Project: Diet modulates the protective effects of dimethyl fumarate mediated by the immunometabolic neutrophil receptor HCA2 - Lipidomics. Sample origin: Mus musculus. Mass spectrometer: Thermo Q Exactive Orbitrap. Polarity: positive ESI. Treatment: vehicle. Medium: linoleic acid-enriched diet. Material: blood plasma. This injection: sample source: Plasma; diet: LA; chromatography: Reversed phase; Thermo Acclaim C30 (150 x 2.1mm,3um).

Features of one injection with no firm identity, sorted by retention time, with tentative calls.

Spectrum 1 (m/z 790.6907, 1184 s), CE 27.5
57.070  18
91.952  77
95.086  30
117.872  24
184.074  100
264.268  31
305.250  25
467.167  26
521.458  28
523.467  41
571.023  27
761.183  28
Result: Fragments with one fitting formula: 95.086 C7H11+, 57.070 C4H9+. No formula scored well. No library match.

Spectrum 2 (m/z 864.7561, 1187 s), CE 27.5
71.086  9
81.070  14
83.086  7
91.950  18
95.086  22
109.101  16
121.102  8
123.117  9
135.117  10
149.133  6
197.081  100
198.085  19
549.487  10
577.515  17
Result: Fragments with one fitting formula: 149.133 C11H17+, 135.117 C10H15+, 123.117 C9H15+, 121.102 C9H13+, 109.101 C8H13+, 95.086 C7H11+, 83.086 C6H11+, 81.070 C6H9+, 71.086 C5H11+. No formula scored well. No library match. The spectrum may be mixed.

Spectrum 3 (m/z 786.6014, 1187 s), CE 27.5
91.950  8
184.074  100 <C5H15NO4P+>
264.268  4
266.707  3
670.665  3
724.307  4
Result: Ion formula probably C44H85NO8P+. Likely class: Glycerophospholipids. The spectrum may be mixed.

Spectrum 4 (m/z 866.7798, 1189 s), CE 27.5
71.086  26 <C5H11+>
81.070  41 <C6H9+>
83.085  22 <C6H11+>
85.102  21 <C6H13+>
91.951  100
95.086  41 <C7H11+>
97.102  21 <C7H13+>
109.101  35 <C8H13+>
121.101  16 <C9H13+>
549.489  27 <C35H65O4+>
551.498  31
577.517  25 <C37H69O4+>
579.528  18
586.131  16
Result: Ion formula probably C53H104NO7+. This spectrum alone may not be enough to confirm it.

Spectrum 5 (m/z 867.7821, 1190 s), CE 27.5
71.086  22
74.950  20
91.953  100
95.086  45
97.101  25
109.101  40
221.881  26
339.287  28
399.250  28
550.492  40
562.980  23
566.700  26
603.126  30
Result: Fragments with one fitting formula: 109.101 C8H13+, 97.101 C7H13+, 95.086 C7H11+, 71.086 C5H11+. No formula scored well. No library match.

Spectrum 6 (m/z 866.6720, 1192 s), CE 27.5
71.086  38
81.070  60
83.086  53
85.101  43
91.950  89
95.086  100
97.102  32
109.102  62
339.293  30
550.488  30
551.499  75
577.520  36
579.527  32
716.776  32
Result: Fragments with one fitting formula: 109.102 C8H13+, 97.102 C7H13+, 95.086 C7H11+, 85.101 C6H13+, 83.086 C6H11+, 81.070 C6H9+, 71.086 C5H11+. No formula scored well. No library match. The spectrum may be mixed.

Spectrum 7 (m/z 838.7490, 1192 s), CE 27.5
71.086  29 <C5H11+>
81.070  17 <C6H9+>
83.086  24 <C6H11+>
85.101  27 <C6H13+>
91.948  20
91.954  25
95.086  24 <C7H11+>
97.102  22 <C7H13+>
109.102  20 <C8H13+>
239.237  18 <C16H31O+>
264.269  19 <C18H34N+>
523.473  100 <C33H63O4+>
551.507  59 <C35H67O4+>
565.481  17 <C35H65O5+>
Result: Ion formula probably C51H100NO7+. The spectrum may be mixed.

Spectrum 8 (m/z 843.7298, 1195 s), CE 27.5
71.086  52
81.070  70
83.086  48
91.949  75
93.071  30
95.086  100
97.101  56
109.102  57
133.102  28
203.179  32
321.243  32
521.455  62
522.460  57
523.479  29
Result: Ion formula probably C53H96NO6+. Likely class: Glycerolipids. What was isolated is the M+1 isotope of that ion.

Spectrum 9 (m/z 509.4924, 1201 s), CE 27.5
57.034  37 <C3H5O+>
57.070  97 <C4H9+>
69.070  4 <C5H9+>
71.086  100 <C5H11+>
81.070  5 <C6H9+>
83.086  7 <C6H11+>
85.101  74 <C6H13+>
91.951  6
95.086  11 <C7H11+>
97.102  3
99.117  7 <C7H15+>
109.102  9 <C8H13+>
183.175  4 <C12H23O+>
Result: Ion formula probably C33H65O3+.

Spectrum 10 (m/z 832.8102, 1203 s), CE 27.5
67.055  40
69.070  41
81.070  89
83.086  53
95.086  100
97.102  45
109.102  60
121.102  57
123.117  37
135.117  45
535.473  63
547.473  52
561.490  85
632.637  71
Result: Fragments with one fitting formula: 135.117 C10H15+, 123.117 C9H15+, 121.102 C9H13+, 109.102 C8H13+, 97.102 C7H13+, 95.086 C7H11+, 83.086 C6H11+, 81.070 C6H9+, 69.070 C5H9+, 67.055 C5H7+. No formula scored well. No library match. The spectrum may be mixed.

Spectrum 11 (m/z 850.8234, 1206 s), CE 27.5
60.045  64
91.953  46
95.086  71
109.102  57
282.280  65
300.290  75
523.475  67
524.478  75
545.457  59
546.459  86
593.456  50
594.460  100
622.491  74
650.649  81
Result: Fragments with one fitting formula: 109.102 C8H13+, 95.086 C7H11+, 60.045 C2H6NO+. No formula scored well. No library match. The spectrum may be mixed.

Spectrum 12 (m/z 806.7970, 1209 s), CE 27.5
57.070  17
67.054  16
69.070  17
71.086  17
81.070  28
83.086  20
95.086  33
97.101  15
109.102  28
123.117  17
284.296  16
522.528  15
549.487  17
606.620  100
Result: Fragments with one fitting formula: 123.117 C9H15+, 109.102 C8H13+, 97.101 C7H13+, 95.086 C7H11+, 83.086 C6H11+, 81.070 C6H9+, 71.086 C5H11+, 69.070 C5H9+, 67.054 C5H7+, 57.070 C4H9+. No formula scored well. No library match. The spectrum may be mixed.

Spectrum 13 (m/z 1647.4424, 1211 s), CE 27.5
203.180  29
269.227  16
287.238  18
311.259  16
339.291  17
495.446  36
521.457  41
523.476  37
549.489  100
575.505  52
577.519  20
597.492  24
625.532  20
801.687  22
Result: The ion is C104H192NO12+. This ion alone may not settle the call. Some main peaks are unassigned, so the spectrum may be mixed.

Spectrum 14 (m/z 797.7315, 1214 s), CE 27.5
57.070  74 <C4H9+>
71.086  63 <C5H11+>
81.070  56 <C6H9+>
83.086  61 <C6H11+>
95.086  100 <C7H11+>
109.102  80 <C8H13+>
496.445  50
497.449  71
522.461  52
523.465  85
524.468  64 <C32H62NO4+>
551.496  51
579.529  54
580.531  61 <C36H70NO4+>
Result: Ion formula probably C48H97N2O6+. This ion alone may not settle the call.

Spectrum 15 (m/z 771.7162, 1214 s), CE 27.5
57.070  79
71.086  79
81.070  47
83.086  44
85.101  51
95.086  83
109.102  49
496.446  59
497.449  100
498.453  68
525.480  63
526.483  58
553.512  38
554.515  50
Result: Fragments with one fitting formula: 109.102 C8H13+, 95.086 C7H11+, 85.101 C6H13+, 83.086 C6H11+, 81.070 C6H9+, 71.086 C5H11+, 57.070 C4H9+. No formula scored well. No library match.

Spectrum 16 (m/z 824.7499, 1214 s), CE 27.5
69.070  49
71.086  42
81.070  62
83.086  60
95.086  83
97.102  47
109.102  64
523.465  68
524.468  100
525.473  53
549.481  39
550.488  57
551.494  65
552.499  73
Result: Fragments with one fitting formula: 109.102 C8H13+, 97.102 C7H13+, 95.086 C7H11+, 83.086 C6H11+, 81.070 C6H9+, 71.086 C5H11+, 69.070 C5H9+. No formula scored well. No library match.

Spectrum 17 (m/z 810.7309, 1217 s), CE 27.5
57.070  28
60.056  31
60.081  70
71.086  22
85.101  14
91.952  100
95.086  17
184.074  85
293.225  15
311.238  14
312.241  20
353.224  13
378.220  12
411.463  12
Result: Fragments with one fitting formula: 95.086 C7H11+, 85.101 C6H13+, 71.086 C5H11+, 60.081 C3H10N+, 57.070 C4H9+. No formula scored well. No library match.

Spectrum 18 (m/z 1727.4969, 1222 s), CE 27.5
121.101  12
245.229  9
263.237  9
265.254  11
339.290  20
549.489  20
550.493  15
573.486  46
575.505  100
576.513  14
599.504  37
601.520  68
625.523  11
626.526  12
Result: The ion is C110H200NO12+. This ion alone may not settle the call. Some main peaks are unassigned, so the spectrum may be mixed.

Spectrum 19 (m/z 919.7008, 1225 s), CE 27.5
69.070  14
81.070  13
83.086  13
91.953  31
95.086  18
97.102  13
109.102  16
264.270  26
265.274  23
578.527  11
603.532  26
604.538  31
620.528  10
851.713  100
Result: Fragments with one fitting formula: 109.102 C8H13+, 97.102 C7H13+, 95.086 C7H11+, 83.086 C6H11+, 81.070 C6H9+, 69.070 C5H9+. No formula scored well. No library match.

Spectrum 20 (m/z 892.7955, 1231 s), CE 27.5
69.070  4 <C5H9+>
71.086  4
81.070  8 <C6H9+>
83.086  6 <C6H11+>
85.101  4
91.951  8
95.086  9 <C7H11+>
97.101  4 <C7H13+>
109.102  8 <C8H13+>
264.269  100 <C18H34N+>
577.521  28 <C37H69O4+>
605.556  4 <C39H73O4+>
612.610  15 <C42H78NO+>
619.529  4 <C39H71O5+>
Result: Tentatively the lipid HexCer 49:1;O2 (C55H107NO8, [M+H-H2O]+). The spectrum may be mixed.

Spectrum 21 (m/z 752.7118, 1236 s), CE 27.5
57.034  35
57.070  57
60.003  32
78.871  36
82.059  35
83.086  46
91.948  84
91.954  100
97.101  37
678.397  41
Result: Ion formula probably C47H94NO5+. Some main peaks are unassigned, so the spectrum may be mixed.

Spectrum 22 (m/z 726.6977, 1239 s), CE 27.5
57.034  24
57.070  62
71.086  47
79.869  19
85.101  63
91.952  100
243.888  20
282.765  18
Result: Fragments with one fitting formula: 85.101 C6H13+, 71.086 C5H11+, 57.070 C4H9+, 57.034 C3H5O+. No formula scored well. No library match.

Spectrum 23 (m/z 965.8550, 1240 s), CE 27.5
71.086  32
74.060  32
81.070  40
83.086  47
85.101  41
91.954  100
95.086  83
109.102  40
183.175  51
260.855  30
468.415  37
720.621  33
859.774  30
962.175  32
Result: Fragments with one fitting formula: 109.102 C8H13+, 95.086 C7H11+, 85.101 C6H13+, 83.086 C6H11+, 81.070 C6H9+, 74.060 C3H8NO+, 71.086 C5H11+. No formula scored well. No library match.

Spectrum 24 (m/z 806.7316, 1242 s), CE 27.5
57.070  70 <C4H9+>
67.055  33 <C5H7+>
69.070  37 <C5H9+>
71.086  61 <C5H11+>
81.070  53 <C6H9+>
83.086  47 <C6H11+>
85.102  49 <C6H13+>
95.086  100 <C7H11+>
97.102  49 <C7H13+>
109.102  58 <C8H13+>
123.117  29 <C9H15+>
524.477  38
550.493  59
578.525  33
Result: Ion formula probably C50H96NO6+.

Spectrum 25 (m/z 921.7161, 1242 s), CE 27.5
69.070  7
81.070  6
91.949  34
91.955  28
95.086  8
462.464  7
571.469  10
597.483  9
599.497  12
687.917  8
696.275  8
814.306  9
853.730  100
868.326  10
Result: Fragments with one fitting formula: 95.086 C7H11+, 81.070 C6H9+, 69.070 C5H9+. No formula scored well. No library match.

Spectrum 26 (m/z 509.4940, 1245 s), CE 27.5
57.034  39 <C3H5O+>
57.070  100 <C4H9+>
69.070  4 <C5H9+>
71.086  100 <C5H11+>
85.101  66 <C6H13+>
91.950  8
95.086  7 <C7H11+>
97.102  4 <C7H13+>
99.117  4 <C7H15+>
109.102  4 <C8H13+>
113.133  4
183.175  4 <C12H23O+>
198.781  4
509.492  9 <C33H65O3+ precursor>
Result: Ion formula probably C33H65O3+.

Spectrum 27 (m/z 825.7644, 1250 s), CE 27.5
71.086  50 <C5H11+>
81.070  49 <C6H9+>
83.086  51 <C6H11+>
91.954  36
95.086  72 <C7H11+>
109.101  38 <C8H13+>
524.477  36
525.480  50
526.481  38 <C32H64NO4+>
550.491  39
551.498  100
552.501  93 <C34H66NO4+>
579.528  42
580.532  49 <C36H70NO4+>
Result: Ion formula probably C50H101N2O6+. This ion alone may not settle the call.

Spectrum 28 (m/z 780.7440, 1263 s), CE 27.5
57.034  34 <C3H5O+>
57.070  88 <C4H9+>
69.067  20
69.070  20 <C5H9+>
71.086  92 <C5H11+>
83.086  29 <C6H11+>
85.102  51 <C6H13+>
91.951  100
97.102  50 <C7H13+>
138.902  22
353.956  22
537.486  20 <C34H65O4+>
546.512  23 <C32H68NO5+>
563.538  26 <C37H71O3+>
Result: Ion formula probably C49H98NO5+.

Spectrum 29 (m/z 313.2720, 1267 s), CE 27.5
57.034  30 <C3H5O+>
57.070  100 <C4H9+>
67.055  20 <C5H7+>
69.070  20 <C5H9+>
71.086  93 <C5H11+>
81.070  43 <C6H9+>
83.086  35 <C6H11+>
85.101  64 <C6H13+>
95.086  63 <C7H11+>
97.102  30 <C7H13+>
109.102  41 <C8H13+>
123.117  18 <C9H15+>
159.118  19 <C12H15+>
187.149  25
Result: Ion formula probably C19H37O3+. May be an in-source fragment.
